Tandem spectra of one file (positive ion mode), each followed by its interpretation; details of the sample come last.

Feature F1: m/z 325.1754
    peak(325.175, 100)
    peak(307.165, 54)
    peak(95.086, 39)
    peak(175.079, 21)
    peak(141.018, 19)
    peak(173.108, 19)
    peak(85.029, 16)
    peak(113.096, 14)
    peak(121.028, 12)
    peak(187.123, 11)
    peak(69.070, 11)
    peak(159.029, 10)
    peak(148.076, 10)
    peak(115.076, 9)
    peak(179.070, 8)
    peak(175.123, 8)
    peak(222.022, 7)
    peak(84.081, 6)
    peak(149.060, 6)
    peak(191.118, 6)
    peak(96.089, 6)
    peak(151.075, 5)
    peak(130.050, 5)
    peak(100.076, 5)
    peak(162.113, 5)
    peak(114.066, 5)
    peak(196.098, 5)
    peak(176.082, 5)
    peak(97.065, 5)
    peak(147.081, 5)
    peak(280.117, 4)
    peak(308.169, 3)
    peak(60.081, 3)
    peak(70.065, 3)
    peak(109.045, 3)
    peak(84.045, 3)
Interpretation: Ion formula probably C16H25N2O5+. The call may need more than this one scan. (p = 0.59). Elutes at 1.9 min.

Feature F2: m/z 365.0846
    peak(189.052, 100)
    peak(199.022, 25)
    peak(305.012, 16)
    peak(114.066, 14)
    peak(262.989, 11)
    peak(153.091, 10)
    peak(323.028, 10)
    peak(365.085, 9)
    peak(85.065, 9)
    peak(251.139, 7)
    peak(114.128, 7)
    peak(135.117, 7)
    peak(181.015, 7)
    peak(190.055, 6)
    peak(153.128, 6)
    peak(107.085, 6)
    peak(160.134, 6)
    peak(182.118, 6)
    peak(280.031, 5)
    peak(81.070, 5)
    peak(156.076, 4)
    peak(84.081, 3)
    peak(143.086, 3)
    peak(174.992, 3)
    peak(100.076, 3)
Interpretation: C15H18NaO9+; most likely C15H18O9 as [M+Na]+. No structure assigned. A better scan would help confirm this. (p = 0.75). Elutes at 1.9 min.

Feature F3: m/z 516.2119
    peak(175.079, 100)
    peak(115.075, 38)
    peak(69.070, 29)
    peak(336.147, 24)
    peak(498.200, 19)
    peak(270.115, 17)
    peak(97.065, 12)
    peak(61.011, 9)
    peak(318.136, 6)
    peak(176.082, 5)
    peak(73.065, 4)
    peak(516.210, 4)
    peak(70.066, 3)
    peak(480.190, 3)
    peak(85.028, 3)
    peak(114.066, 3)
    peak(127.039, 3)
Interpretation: Mass differences fit H2O to 498.200, C6H12O6 to 336.147. By mass alone: 115.075 C6H11O2+, 97.065 C6H9O+, 69.070 C5H9+. Elutes at 1.9 min.

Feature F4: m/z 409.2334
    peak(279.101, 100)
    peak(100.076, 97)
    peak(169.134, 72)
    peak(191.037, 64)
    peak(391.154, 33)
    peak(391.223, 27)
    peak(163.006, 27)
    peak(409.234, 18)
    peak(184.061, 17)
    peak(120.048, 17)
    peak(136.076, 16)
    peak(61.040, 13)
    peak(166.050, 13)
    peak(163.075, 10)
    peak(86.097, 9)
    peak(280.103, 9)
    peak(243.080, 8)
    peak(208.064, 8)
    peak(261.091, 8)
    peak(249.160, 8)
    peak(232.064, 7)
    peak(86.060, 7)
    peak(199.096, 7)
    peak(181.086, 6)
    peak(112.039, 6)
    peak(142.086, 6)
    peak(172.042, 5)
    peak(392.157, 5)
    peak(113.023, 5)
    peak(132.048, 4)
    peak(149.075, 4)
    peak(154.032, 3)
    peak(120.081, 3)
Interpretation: Mass differences fit H2O to 391.223. By mass alone: 169.134 C9H17N2O+, 142.086 C7H12NO2+, 136.076 C8H10NO+, 112.039 C5H6NO2+, 100.076 C5H10NO+, 86.097 C5H12N+, 86.060 C4H8NO+. Possible markers: 136.076 (tyrosine immonium). Elutes at 2.0 min.

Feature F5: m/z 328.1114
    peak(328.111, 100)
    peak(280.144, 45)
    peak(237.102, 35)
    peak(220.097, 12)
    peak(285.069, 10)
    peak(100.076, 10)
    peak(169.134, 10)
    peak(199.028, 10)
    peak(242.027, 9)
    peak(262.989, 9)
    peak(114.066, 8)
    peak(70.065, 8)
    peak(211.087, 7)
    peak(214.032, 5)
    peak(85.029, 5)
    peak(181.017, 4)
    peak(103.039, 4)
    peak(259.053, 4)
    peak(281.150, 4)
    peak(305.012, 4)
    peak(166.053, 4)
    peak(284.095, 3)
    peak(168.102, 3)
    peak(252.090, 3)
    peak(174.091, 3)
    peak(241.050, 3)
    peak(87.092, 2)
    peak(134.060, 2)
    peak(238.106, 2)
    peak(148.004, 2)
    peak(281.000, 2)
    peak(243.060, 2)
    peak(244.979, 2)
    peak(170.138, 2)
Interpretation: Ranked ion formulas (unconfirmed): C17H18N3O2S+ (score 0.90, explains 71%). Top candidate: [M+H]+ of C17H17N3O2S. By mass alone: 114.066 C4H8N3O+, 100.076 C5H10NO+, 87.092 C4H11N2+, 85.029 C4H5O2+, 70.065 C4H8N+. Possible markers: 70.065 (proline immonium). Elutes at 2.0 min.

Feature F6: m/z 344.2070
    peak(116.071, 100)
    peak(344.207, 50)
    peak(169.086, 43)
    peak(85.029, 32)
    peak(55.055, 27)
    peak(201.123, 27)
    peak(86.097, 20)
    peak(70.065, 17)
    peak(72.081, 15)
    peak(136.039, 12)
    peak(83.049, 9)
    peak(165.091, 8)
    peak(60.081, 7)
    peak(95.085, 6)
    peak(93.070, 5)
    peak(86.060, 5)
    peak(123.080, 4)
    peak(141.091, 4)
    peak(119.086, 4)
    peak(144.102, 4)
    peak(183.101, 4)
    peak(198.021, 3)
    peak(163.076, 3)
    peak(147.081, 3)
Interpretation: Tentatively the lipid CAR 10:2;O2 (C17H29NO6, [M+H]+). (p = 0.51). Elutes at 2.0 min.

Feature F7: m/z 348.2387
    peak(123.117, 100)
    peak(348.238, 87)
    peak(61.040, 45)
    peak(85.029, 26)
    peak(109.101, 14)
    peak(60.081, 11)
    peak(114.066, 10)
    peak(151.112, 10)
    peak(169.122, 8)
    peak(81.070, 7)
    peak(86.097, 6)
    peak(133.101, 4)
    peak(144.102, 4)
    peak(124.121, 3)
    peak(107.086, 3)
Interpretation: Ranked ion formulas (unconfirmed): C18H30N5O2+ (score 0.19, explains 90%). By mass alone: 123.117 C9H15+, 114.066 C4H8N3O+, 109.101 C8H13+, 86.097 C5H12N+, 85.029 C4H5O2+, 81.070 C6H9+, 60.081 C3H10N+. Possible markers: 85.029 (the acylcarnitine marker). Elutes at 2.0 min.

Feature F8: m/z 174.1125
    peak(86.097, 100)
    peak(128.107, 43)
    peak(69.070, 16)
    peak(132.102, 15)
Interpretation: [M+H]+ of C8H15NO3; a weak lead is N-acetyl-l-leucine, CC(=O)NC(CC(C)C)C(=O)O or something close to it. (p = 0.62). Elutes at 2.0 min.
Ranked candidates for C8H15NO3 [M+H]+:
  N-acetyl-l-leucine, CC(=O)NC(CC(C)C)C(=O)O: 62%
  N-Acetyl-allo-isoleucine, CCC(C)C(NC(C)=O)C(=O)O: 6%
  N-acetyl-d-norleucine, CCCCC(NC(C)=O)C(=O)O: 6%
  not listed: 26%

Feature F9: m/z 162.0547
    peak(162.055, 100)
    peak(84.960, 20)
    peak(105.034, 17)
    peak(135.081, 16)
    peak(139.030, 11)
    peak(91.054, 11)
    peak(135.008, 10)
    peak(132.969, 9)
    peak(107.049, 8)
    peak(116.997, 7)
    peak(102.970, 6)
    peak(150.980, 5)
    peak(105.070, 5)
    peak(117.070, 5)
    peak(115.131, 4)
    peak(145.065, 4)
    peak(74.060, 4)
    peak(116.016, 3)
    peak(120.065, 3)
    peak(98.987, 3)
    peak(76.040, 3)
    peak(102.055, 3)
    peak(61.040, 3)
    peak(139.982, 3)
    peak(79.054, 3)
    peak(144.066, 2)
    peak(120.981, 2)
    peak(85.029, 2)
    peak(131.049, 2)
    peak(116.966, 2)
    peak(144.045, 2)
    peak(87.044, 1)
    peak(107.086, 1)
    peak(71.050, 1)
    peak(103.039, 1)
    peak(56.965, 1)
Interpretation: Ion formula probably C9H8NO2+. Elutes at 2.0 min.

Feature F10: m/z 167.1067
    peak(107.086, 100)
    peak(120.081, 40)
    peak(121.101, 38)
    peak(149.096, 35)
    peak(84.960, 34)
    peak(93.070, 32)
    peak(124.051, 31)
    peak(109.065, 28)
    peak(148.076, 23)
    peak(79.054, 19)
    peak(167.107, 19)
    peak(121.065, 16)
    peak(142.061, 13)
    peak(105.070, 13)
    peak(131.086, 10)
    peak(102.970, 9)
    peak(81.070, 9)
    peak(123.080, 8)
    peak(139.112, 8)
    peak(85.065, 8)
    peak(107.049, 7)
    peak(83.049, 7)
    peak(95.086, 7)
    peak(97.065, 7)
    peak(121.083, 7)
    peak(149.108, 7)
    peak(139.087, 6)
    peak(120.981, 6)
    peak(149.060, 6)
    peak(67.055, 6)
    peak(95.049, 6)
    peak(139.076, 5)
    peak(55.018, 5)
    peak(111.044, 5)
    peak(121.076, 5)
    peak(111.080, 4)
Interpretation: Mass differences fit H2O to 149.096, CH2O2 to 121.101, C2H6O to 121.065, C2H4O2 to 107.086. By mass alone: 149.096 C10H13O+, 124.051 C5H6N3O+, 121.101 C9H13+, 120.081 C8H10N+, 109.065 C7H9O+, 107.086 C8H11+, 93.070 C7H9+, 79.054 C6H7+. Possible markers: 120.081 (phenylalanine immonium). Elutes at 2.0 min.

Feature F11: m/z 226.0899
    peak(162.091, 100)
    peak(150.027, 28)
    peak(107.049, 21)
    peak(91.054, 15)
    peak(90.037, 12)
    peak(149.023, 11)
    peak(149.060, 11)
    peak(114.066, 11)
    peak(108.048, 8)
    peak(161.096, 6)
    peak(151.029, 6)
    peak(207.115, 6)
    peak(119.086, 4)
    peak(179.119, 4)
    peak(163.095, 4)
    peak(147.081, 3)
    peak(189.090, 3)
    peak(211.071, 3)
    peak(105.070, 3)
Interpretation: Ion formula probably C11H16NO2S+. (p = 0.51). Elutes at 2.0 min.

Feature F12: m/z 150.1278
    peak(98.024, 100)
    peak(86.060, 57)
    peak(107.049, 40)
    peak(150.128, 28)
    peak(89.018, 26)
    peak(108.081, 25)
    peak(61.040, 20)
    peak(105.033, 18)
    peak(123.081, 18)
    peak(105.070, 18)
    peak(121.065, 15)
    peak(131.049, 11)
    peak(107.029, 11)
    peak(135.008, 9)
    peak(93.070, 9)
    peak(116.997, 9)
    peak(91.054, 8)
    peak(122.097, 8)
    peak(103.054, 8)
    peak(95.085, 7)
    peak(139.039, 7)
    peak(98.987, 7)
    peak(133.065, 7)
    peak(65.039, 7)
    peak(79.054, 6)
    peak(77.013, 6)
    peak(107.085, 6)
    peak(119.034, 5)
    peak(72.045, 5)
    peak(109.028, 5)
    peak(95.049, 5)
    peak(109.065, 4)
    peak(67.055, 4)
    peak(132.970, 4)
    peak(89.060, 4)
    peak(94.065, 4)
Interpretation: Ion formula probably C10H16N+. Another ion of the same compound would help confirm this. Much of the strong signal is not assigned to this ion. Elutes at 2.0 min.

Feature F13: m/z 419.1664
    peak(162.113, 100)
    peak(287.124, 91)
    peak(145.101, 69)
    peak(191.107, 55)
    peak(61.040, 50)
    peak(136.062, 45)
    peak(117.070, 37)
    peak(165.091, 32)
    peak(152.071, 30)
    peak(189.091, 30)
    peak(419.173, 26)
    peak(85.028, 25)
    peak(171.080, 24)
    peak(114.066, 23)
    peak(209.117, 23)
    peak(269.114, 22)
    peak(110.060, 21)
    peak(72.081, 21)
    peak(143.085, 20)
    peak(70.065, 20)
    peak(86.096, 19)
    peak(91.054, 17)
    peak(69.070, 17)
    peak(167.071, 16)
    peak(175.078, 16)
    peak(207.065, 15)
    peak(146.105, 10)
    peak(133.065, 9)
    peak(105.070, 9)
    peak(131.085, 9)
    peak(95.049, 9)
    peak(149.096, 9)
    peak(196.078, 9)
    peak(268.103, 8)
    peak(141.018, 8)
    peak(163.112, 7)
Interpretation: Ion formula probably C17H27N2O10+. Another ion of the same compound would help confirm this. (p = 0.56). Elutes at 2.0 min.

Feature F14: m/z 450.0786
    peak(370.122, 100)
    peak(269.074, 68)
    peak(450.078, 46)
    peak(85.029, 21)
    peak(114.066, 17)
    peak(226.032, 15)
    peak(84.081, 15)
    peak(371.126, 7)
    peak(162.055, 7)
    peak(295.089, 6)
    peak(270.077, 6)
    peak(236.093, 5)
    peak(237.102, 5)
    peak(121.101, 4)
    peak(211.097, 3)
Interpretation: C19H20N3O6S2+; most likely C19H19N3O6S2 as [M+H]+. No structure assigned. (p = 0.89). Elutes at 2.0 min.

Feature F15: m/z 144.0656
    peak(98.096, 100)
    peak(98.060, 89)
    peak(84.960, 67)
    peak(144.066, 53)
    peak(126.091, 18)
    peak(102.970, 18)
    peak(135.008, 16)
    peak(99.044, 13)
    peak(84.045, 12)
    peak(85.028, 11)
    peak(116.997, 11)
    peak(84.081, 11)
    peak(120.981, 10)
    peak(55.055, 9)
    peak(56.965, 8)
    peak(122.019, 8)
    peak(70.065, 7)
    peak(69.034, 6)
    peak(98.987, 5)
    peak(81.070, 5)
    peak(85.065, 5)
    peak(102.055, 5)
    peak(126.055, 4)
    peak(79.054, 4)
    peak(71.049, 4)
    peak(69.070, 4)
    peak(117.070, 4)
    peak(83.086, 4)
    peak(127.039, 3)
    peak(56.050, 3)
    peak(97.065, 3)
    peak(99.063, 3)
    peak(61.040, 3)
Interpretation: Ion formula C6H10NO3+; adduct and structure open. Elutes at 2.1 min.

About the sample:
Species: Homo sapiens
Instrument: Q Exactive
Study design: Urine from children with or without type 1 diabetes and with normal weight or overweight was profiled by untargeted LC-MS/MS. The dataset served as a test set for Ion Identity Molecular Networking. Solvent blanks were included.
Material: urine
Method: C18 RP-UHPLC, positive mode, Q Exactive
Project: IIN - Seed Urine Data
Repository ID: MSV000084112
